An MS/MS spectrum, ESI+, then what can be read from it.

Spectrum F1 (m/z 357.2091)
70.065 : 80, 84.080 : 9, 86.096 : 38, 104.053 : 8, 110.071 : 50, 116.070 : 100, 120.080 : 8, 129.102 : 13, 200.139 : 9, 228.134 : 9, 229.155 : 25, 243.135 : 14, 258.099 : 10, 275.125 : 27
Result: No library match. No confident formula. By mass alone: 129.102 C6H13N2O+, 116.070 C5H10NO2+, 110.071 C5H8N3+, 86.096 C5H12N+, 84.080 C5H10N+, 70.065 C4H8N+. Observed at 2.7 min.

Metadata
Instrument: impact
Run type: blank
Data set: Burkholderia trimethoprim LB
